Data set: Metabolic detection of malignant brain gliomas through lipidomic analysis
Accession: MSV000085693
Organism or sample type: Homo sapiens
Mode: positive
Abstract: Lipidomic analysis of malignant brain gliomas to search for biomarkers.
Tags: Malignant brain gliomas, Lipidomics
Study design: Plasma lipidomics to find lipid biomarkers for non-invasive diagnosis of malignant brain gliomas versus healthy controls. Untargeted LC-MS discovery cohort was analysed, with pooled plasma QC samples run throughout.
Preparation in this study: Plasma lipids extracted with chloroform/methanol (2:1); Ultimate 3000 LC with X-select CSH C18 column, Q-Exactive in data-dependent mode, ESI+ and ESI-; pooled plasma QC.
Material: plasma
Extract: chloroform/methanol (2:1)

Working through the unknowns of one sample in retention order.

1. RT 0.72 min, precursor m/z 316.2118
62.061|50 (C2H8NO+)
80.948|54
81.070|92 (C6H9+)
84.081|45 (C5H10N+)
102.092|1000 (C5H12NO+)
115.039|56 (C5H7O3+)
123.117|208 (C9H15+)
128.107|40 (C7H14NO+)
216.123|85 (C10H18NO4+)
316.212|660 (C16H30NO5+ precursor)
ID: Likely formula C16H29NO5 ([M+H]+, ion C16H30NO5+). Class: Fatty Acyls. Estimated probability 0.89.
Ranked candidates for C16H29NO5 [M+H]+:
- COC(=O)CCC(=O)OCCN1C(C)(C)CC(O)CC1(C)C: 11%
- CC1(C)CC(OC(=O)CCCC(=O)O)CC(C)(C)N1CCO (in silico): 3%
- COC(=O)CCC(=O)OC1CC(C)(C)N(CCO)C(C)(C)C1 (in silico): 3%
- something else: 83%

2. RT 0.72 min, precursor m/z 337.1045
71.050|237 (C4H7O+)
83.050|375 (C5H7O+)
97.005|1000 (C3H6KO+)
101.060|193 (C5H9O2+)
117.010|151 (C6H6K+)
119.070|231 (C5H11O3+)
149.036|99 (C7H10KO+)
165.031|144 (C7H10KO2+)
167.047|98 (C7H12KO2+)
195.042|161 (C8H12KO3+)
197.057|588 (C8H14KO3+)
213.052|125 (C8H14KO4+)
215.068|859 (C8H16KO4+)
243.018|196
291.039|194
293.055|702
321.049|94
337.104|550 (C15H22KO6+ precursor)
ID: Likely formula C15H22O6 ([M+K]+, ion C15H22KO6+). This ion alone may not settle the call. Estimated probability 0.85.

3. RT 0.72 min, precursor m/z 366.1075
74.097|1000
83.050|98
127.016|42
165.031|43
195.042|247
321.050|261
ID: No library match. Candidate ion formulas, none certain: C15H22NNaO6P+ (score 0.08, explains 90%). Precursor loses C2H7N to 321.050. Small ions: 74.097 C4H12N+.

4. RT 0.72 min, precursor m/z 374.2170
59.061|70
62.061|52 (C2H8NO+)
74.097|213 (C4H12N+)
80.949|145
81.071|103 (C6H9+)
82.946|76
84.081|74 (C5H10N+)
88.113|47 (C5H14N+)
99.045|42 (C5H7O2+)
102.092|1000 (C5H12NO+)
114.067|195
123.117|194 (C9H15+)
127.016|105
148.998|51
217.070|45 (C9H13O6+)
234.096|43 (C9H16NO6+)
274.128|149 (C12H20NO6+)
374.217|650 (C18H32NO7+ precursor)
ID: Likely formula C18H31NO7 ([M+H]+, ion C18H32NO7+). Estimated probability 0.74.

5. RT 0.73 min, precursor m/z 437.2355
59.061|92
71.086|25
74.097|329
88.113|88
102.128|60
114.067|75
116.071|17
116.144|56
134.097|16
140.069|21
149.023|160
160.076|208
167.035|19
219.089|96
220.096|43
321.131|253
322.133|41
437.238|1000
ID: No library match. Formula: undetermined. Small ions: 116.144 C7H18N+, 116.071 C5H10NO2+, 102.128 C6H16N+, 88.113 C5H14N+, 74.097 C4H12N+, 71.086 C5H11+, 59.061 C2H7N2+.

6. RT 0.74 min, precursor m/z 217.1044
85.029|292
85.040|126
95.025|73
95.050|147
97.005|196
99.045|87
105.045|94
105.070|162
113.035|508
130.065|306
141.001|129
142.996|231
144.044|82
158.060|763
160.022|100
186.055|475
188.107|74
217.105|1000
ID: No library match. Formula: undetermined. Small ions: 105.070 C8H9+.

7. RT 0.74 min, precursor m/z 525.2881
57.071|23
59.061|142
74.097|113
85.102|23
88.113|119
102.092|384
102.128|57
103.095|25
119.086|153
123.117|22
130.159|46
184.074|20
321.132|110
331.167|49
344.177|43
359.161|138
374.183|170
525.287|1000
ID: Tentative composition C22H46NaO12+. This ion alone may not settle the call. Some main peaks are unassigned, so the spectrum may be mixed.

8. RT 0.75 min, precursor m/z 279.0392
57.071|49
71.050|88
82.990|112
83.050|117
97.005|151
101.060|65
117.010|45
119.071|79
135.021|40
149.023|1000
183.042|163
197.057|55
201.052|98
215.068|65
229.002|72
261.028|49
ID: Tentative composition C6H17O8P2+. Some main peaks are unassigned, so the spectrum may be mixed.

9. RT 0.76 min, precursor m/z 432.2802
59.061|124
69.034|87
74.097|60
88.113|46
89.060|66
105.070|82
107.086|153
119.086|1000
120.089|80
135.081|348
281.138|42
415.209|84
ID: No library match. Candidate ion formulas, none certain: C19H38N5O6+ (score 0.25, explains 91%). Small ions: 119.086 C9H11+, 107.086 C8H11+, 105.070 C8H9+, 89.060 C4H9O2+, 74.097 C4H12N+, 69.034 C4H5O+, 59.061 C2H7N2+.

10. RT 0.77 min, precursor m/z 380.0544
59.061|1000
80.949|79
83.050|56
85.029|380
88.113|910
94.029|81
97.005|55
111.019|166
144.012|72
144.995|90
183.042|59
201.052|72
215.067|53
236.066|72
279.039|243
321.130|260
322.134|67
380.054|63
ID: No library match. Candidate ion formulas, none certain: C15H14N3O7S+ (score 0.49, explains 83%). Small ions: 88.113 C5H14N+, 85.029 C4H5O2+, 59.061 C2H7N2+.

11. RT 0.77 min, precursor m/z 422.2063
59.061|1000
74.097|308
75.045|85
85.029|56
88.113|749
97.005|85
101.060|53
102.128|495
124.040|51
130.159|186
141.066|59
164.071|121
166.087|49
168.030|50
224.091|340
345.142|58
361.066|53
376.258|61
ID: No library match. Candidate ion formulas, none certain: C24H28N3O4+ (score 0.37, explains 84%). Small ions: 130.159 C8H20N+, 102.128 C6H16N+, 88.113 C5H14N+, 85.029 C4H5O2+, 75.045 C3H7O2+, 74.097 C4H12N+, 59.061 C2H7N2+.

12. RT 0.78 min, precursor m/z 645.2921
59.061|117 (C2H7N2+)
152.070|121 (C8H10NO2+)
253.097|319 (C15H13N2O2+)
295.107|458 (C17H15N2O3+)
297.123|552 (C17H17N2O3+)
301.154|165 (C17H21N2O3+)
344.176|259 (C22H22N3O+)
460.187|111 (C26H26N3O5+)
462.202|500 (C26H28N3O5+)
463.211|240
478.197|170 (C26H28N3O6+)
493.221|244 (C29H33O7+)
494.229|786 (C27H32N3O6+)
495.232|136
537.249|105
581.239|1000 (C33H33N4O6+ loss of C2H8O2)
582.242|259
613.266|250 (C34H37N4O7+ loss of CH4O)
ID: Likely formula C35H40N4O8 ([M+H]+, ion C35H41N4O8+). Estimated probability 0.75.
Ranked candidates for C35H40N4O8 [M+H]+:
- C=CC1=C(C)C(=C(OC)c2[nH]c(C(OC)c3[nH]c(C=C4NC(=O)C(C)=C4C=C)c(C)c3CCC(=O)O)c(CCC(=O)O)c2C)NC1=O: 19%
- something else: 81%

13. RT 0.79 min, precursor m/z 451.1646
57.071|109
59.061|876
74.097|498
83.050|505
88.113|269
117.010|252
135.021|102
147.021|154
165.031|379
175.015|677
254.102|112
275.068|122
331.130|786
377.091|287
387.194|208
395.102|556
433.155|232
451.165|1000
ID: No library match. Candidate ion formulas, none certain: C21H28N2O7P+ (score 0.14, explains 97%). Precursor loses H2O to 433.155, C4H8 to 395.102. Small ions: 88.113 C5H14N+, 74.097 C4H12N+, 59.061 C2H7N2+, 57.071 C4H9+.

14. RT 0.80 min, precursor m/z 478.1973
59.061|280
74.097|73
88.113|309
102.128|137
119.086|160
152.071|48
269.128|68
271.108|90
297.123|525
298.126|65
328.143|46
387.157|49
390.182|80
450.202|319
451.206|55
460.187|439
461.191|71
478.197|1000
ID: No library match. Candidate ion formulas, none certain: C26H28N3O6+ (score 0.79, explains 89%). Top candidate: [M+H]+ of C26H27N3O6. Assuming C26H28N3O6+: fragment formulas: 460.187 C26H26N3O5+, 450.202 C25H28N3O5+, 390.182 C23H24N3O3+, 387.157 C20H23N2O6+, 328.143 C21H18N3O+, 297.123 C17H17N2O3+, 271.108 C15H15N2O3+, 269.128 C16H17N2O2+, 152.071 C8H10NO2+, 119.086 C9H11+, 102.128 C6H16N+, 88.113 C5H14N+, 74.097 C4H12N+, 59.061 C2H7N2+. Precursor loses H2O to 460.187, CO to 450.202.

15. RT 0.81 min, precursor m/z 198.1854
60.082|22 (C3H10N+)
69.071|23 (C5H9+)
74.097|28 (C4H12N+)
74.932|24
83.086|26 (C6H11+)
86.097|99 (C5H12N+)
88.022|17
88.113|24 (C5H14N+)
97.102|13 (C7H13+)
98.976|16
100.076|14 (C5H10NO+ loss of C7H14)
113.000|12
139.016|133
141.001|10
152.071|12
171.040|12
184.074|11
198.185|1000 (C12H24NO+ precursor)
ID: Tentative composition C12H24NO+. A better scan would help confirm this. Estimated probability 0.74.

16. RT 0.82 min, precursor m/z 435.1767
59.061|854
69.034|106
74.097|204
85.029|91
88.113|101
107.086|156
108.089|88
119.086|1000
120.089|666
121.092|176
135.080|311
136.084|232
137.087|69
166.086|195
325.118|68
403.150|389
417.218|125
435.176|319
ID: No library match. Candidate ion formulas, none certain: C21H27N2O8+ (score 0.18, explains 82%). Small ions: 119.086 C9H11+, 107.086 C8H11+, 88.113 C5H14N+, 85.029 C4H5O2+, 74.097 C4H12N+, 69.034 C4H5O+, 59.061 C2H7N2+.

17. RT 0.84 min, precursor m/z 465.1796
57.071|143 (C4H9+)
83.050|622 (C5H7O+)
88.113|1000
89.116|252
117.010|545
147.020|211 (C5H8O3P+)
165.031|154 (C5H10O4P+)
175.015|884 (C6H8O4P+)
181.026|310 (C5H10O5P+)
227.046|142 (C10H12O4P+)
275.068|146
331.130|989
377.091|372 (C15H23O7P2+ loss of C5H12O)
387.193|417
393.086|151 (C15H23O8P2+ loss of C5H12)
409.117|315 (C16H27O8P2+ loss of C4H8)
433.153|677 (C19H31O7P2+ loss of CH4O)
465.180|783 (C20H35O8P2+ precursor)
ID: Tentative composition C20H35O8P2+. This ion alone may not settle the call. Estimated probability 0.66.

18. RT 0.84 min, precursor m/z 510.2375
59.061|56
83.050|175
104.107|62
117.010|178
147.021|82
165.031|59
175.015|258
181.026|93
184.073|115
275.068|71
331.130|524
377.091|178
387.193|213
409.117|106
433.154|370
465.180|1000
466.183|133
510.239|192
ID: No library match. Formula: undetermined. Precursor loses C2H7N to 465.180. Small ions: 104.107 C5H14NO+, 59.061 C2H7N2+.

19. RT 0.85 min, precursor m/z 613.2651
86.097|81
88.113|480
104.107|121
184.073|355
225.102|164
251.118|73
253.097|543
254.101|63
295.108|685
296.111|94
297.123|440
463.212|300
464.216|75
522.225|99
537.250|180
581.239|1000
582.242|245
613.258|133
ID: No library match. Formula: undetermined. Precursor loses CH4O to 581.239. Small ions: 104.107 C5H14NO+, 88.113 C5H14N+, 86.097 C5H12N+.

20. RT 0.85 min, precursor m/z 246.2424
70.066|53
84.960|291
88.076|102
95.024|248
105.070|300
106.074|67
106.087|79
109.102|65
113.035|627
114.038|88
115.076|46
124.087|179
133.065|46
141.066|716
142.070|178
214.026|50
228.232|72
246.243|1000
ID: The ion is C14H32NO2+. Some main peaks are unassigned, so the spectrum may be mixed.

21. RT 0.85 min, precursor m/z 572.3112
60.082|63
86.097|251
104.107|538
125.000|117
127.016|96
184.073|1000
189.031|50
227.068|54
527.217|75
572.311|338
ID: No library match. Formula: undetermined. Small ions: 104.107 C5H14NO+, 86.097 C5H12N+, 60.082 C3H10N+. Possible markers: 104.107 (choline).

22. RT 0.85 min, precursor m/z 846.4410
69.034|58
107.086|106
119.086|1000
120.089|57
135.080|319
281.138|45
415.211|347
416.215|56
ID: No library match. Formula: undetermined. Small ions: 119.086 C9H11+, 107.086 C8H11+, 69.034 C4H5O+.

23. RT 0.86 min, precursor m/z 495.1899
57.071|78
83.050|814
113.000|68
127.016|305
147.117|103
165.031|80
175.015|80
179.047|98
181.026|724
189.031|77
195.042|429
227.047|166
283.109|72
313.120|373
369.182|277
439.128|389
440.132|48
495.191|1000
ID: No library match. Candidate ion formulas, none certain: C21H37O9P2+ (score 0.28, explains 95%). Precursor loses C4H8 to 439.128. Small ions: 147.117 C11H15+, 57.071 C4H9+.

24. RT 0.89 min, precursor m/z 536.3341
60.082|63 (C3H10N+)
74.097|135 (C4H12N+)
86.097|244 (C5H12N+)
104.107|660 (C5H14NO+)
125.000|125 (C2H6O4P+)
184.073|1000
518.325|55 (C26H49NO7P+ loss of H2O)
536.335|428 (C26H51NO8P+ precursor)
ID: Tentatively the lipid LPC 18:2;O (C26H50NO8P, [M+H]+). Estimated probability 0.95.

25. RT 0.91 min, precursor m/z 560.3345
60.082|61 (C3H10N+)
86.097|249 (C5H12N+)
104.107|452 (C5H14NO+)
125.000|113 (C2H6O4P+)
184.073|1000
560.328|228
ID: Likely formula C28H50NO8P ([M+H]+, ion C28H51NO8P+). Class: Glycerophospholipids. Estimated probability 0.98.
